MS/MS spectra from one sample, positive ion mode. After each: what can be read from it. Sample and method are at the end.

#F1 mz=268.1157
268.1151;100.0 precursor
186.1133;51.6 C9H16NO3+ loss of C2H3NaO2
172.0969;33.1 C8H14NO3+ loss of C3H5NaO2
101.0595;24.8 C5H9O2+
173.0991;9.4
133.9715;6.5
194.0898;6.3
87.0475;5.9
136.1249;5.6
83.0850;5.3 C6H11+
158.0998;5.0
237.0370;5.0
239.2061;5.0
100.0766;4.9 C5H10NO+
Call: Ion C11H19NNaO5+, likely [M+Na]+ of C11H19NO5; structure open. This scan alone may not settle the call. Retention time: 550 s.
Structure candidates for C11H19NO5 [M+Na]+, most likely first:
- CCC(=O)OCCN(CCOC(C)=O)C(C)=O (in silico): 0.10
- 2-[formyl(2-propanoyloxyethyl)amino]ethyl propanoate, CCC(=O)OCCN(C=O)CCOC(=O)CC: 0.08
- something else: 0.82

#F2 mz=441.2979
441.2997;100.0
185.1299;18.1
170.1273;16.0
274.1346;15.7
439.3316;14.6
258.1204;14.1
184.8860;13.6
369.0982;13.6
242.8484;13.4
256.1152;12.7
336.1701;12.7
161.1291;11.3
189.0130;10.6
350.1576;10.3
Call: Tentative composition C26H42NaO4+. Another ion of the same compound would help confirm this. Retention time: 533 s.

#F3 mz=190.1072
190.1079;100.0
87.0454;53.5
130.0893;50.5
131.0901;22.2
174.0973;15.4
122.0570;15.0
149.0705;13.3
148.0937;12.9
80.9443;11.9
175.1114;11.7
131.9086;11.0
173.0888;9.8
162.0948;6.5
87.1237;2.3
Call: Tentative composition C8H16NO4+. Retention time: 551 s.

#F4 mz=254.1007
172.0971;100.0 C8H14NO3+ loss of C2H3NaO2
254.1010;90.3 precursor
87.0437;21.6 C4H7O2+
173.1010;19.8
195.0862;6.8
127.0356;6.5 C4H8NaO3+
187.1193;5.1
195.1278;5.1
194.0752;4.7
197.2099;4.6
186.1103;4.5
172.0386;4.3
205.8774;4.0
239.1490;4.0
Call: [M+Na]+ of C10H17NO5; best candidate, uncertain: 2-[acetyl(2-acetyloxyethyl)amino]ethyl acetate, CC(=O)OCCN(CCOC(C)=O)C(C)=O. Retention time: 525 s.
Structure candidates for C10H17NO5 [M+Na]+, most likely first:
- 2-[acetyl(2-acetyloxyethyl)amino]ethyl acetate, CC(=O)OCCN(CCOC(C)=O)C(C)=O: 0.57
- something else: 0.43

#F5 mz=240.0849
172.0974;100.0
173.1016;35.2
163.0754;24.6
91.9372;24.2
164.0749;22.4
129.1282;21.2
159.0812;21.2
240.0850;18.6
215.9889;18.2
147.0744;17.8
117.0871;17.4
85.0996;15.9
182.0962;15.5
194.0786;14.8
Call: Tentative composition C9H15NNaO5+. Another ion of the same compound would help confirm this. Much of the strong signal is not assigned to this ion. Retention time: 537 s.

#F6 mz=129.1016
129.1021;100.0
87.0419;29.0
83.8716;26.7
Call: Tentative composition C6H13N2O+. This scan alone may not settle the call. Retention time: 550 s.

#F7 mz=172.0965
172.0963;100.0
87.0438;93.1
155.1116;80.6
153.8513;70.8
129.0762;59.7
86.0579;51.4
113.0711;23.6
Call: Tentative composition C8H14NO3+. This scan alone may not settle the call. Retention time: 511 s.

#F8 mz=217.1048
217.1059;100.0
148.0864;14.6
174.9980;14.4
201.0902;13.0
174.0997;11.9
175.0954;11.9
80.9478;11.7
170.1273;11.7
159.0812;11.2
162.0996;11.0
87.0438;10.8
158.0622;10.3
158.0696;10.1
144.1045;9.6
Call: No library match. No formula scored well. Losses from the precursor: C2H2O to 175.0954, HNCO to 174.0997. Low-mass fragments fit 87.0438 C4H7O2+. Retention time: 526 s.

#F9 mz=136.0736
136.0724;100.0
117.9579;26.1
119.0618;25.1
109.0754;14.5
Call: Tentative composition C6H11NNaO+. This scan alone may not settle the call. Retention time: 494 s.

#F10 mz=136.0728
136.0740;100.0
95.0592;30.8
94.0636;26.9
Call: Tentative composition C6H11NNaO+. Another ion of the same compound would help confirm this. Retention time: 557 s.

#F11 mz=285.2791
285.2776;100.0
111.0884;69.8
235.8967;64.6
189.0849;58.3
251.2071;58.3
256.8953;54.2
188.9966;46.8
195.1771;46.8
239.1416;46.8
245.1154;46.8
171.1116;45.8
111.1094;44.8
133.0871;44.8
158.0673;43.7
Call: Tentative composition C18H37O2+. This scan alone may not settle the call. Much of the strong signal is not assigned to this ion. Retention time: 518 s.

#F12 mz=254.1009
254.1013;100.0 precursor
172.0974;89.4 C8H14NO3+ loss of C2H3NaO2
87.0442;14.9 C4H7O2+
194.0805;14.6
173.0990;12.0
239.1530;4.7
112.0736;4.4 C4H11NNaO+
227.1396;4.3
195.0857;4.0
165.1875;3.4
195.1274;3.3
117.0916;3.3
115.9692;3.2
170.0887;3.1
Call: [M+Na]+ of C10H17NO5; best candidate, uncertain: 2-[acetyl(2-acetyloxyethyl)amino]ethyl acetate, CC(=O)OCCN(CCOC(C)=O)C(C)=O. Likely class: Carboxylic acids and derivatives. This scan alone may not settle the call. Retention time: 555 s.
Structure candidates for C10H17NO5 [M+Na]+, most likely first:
- 2-[acetyl(2-acetyloxyethyl)amino]ethyl acetate, CC(=O)OCCN(CCOC(C)=O)C(C)=O: 0.54
- something else: 0.46

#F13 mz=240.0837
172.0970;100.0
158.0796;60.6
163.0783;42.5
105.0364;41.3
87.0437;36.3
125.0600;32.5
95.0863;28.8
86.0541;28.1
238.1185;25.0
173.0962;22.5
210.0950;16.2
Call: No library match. No formula scored well. Low-mass fragments fit 87.0437 C4H7O2+. Retention time: 535 s.

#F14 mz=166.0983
166.0972;100.0 precursor
124.0875;50.3 C6H10N3+ loss of C2H2O
138.1060;18.7
125.0710;17.6 C6H9N2O+ loss of C2H3N
163.9629;17.6
121.9711;16.2
106.0668;15.1
125.0957;15.1
84.9584;14.8
108.0437;14.8 C6H6NO+ loss of C2H6N2
150.0672;12.9 C7H8N3O+ loss of CH4
88.0464;11.2
122.9281;8.9
156.0465;7.0
Call: Tentative composition C8H12N3O+. This scan alone may not settle the call. Retention time: 490 s.

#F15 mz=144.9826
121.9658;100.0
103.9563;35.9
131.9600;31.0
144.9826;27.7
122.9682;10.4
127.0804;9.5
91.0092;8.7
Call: Reads as iron adduct ion (FeC3H7NO2+). This scan alone may not settle the call. Retention time: 509 s.

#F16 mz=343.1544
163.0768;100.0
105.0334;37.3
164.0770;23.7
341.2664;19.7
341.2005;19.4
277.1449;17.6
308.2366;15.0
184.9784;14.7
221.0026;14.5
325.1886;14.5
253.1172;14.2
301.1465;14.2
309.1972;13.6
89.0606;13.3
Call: [M+H]+ of C20H22O5; best candidate, uncertain: Di(propylene glycol) dibenzoate, CC(COCC(C)OC(=O)c1ccccc1)OC(=O)c1ccccc1. Much of the strong signal is not assigned to this ion. Retention time: 493 s.

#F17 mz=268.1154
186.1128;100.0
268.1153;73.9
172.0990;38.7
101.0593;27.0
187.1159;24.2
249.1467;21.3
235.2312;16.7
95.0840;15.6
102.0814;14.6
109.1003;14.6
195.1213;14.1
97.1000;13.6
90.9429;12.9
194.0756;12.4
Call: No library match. No formula scored well. Low-mass fragments fit 97.1000 C7H13+. Retention time: 512 s.

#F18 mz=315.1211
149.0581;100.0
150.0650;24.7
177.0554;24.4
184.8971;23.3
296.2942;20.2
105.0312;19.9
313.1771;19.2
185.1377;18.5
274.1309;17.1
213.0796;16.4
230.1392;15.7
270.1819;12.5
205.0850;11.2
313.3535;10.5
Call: Tentative composition C18H19O5+. This scan alone may not settle the call. Much of the strong signal is not assigned to this ion. Retention time: 521 s.

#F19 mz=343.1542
163.0760;100.0 C10H11O2+
105.0330;52.1 C7H5O+
164.0788;19.0
327.2069;13.1
221.1089;12.3
179.1064;10.2 C11H15O2+
218.1124;9.9
229.1451;9.6
217.0567;8.4
301.0704;8.4
341.4028;8.0
211.1656;7.8
106.0361;7.6
225.1031;7.6
Call: [M+H]+ of C20H22O5; probably Di(propylene glycol) dibenzoate, CC(COCC(C)OC(=O)c1ccccc1)OC(=O)c1ccccc1 or a near isomer. Retention time: 490 s.
Structure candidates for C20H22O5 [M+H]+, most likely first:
- Di(propylene glycol) dibenzoate, CC(COCC(C)OC(=O)c1ccccc1)OC(=O)c1ccccc1: 0.43
- 2-(2-benzoyloxypropoxy)propyl benzoate, CC(COC(=O)c1ccccc1)OCC(C)OC(=O)c1ccccc1: 0.09
- 3-(3-benzoyloxypropoxy)propyl benzoate, O=C(OCCCOCCCOC(=O)c1ccccc1)c1ccccc1: 0.07
- something else: 0.41

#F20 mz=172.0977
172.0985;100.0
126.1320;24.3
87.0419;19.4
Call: Tentative composition C8H14NO3+. This scan alone may not settle the call. Retention time: 542 s.

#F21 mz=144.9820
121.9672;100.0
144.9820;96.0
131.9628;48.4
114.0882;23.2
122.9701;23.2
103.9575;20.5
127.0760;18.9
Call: Likely inorganic or metal-containing ion. Retention time: 507 s.

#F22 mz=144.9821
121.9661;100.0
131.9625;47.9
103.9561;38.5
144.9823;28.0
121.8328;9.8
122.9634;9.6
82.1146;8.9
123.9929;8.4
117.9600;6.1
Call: Likely inorganic or metal-containing ion. Retention time: 512 s.

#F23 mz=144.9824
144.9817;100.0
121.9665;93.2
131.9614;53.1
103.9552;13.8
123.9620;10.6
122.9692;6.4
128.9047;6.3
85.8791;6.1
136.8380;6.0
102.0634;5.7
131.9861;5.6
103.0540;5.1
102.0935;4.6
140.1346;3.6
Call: Reads as iron adduct ion (FeC3H7NO2+). This scan alone may not settle the call. Retention time: 546 s.

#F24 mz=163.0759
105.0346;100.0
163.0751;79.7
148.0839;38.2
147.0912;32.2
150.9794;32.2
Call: Ion C10H11O2+, likely [M+H]+ of C10H10O2; structure open. Retention time: 521 s.

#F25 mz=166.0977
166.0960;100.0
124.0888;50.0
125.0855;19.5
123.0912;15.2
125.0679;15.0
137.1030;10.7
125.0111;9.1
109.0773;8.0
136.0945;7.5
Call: Tentative composition C8H12N3O+. This scan alone may not settle the call. Retention time: 491 s.

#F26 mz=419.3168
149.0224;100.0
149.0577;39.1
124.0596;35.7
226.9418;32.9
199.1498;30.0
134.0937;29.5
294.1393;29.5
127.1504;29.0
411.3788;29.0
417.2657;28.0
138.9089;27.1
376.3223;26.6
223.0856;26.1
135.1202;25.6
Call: Tentative composition C26H43O4+. Much of the strong signal is not assigned to this ion. Retention time: 538 s.

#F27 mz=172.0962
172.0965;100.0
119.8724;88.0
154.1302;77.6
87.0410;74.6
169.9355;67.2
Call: Tentative composition C8H14NO3+. This scan alone may not settle the call. Retention time: 516 s.

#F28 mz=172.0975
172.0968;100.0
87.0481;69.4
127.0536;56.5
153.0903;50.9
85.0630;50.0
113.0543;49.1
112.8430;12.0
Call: Tentative composition C8H14NO3+. This scan alone may not settle the call. Retention time: 518 s.

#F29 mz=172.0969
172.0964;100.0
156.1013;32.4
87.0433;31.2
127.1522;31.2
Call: Tentative composition C8H14NO3+. Retention time: 520 s.

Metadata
Species: Homo sapiens
MS platform: maXis (Bruker Daltonics maXis series)
Preparation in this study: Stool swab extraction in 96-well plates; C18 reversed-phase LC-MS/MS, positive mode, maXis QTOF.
Study design: Human stool samples were profiled to compare high and low biomass swab and extraction approaches by LC-MS/MS. Runs include a dilution series of a stool sample and plate-based swab extractions.
Material: human stool
Title: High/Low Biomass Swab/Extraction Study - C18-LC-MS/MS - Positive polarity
Tags: HighBiomass, LowBiomass
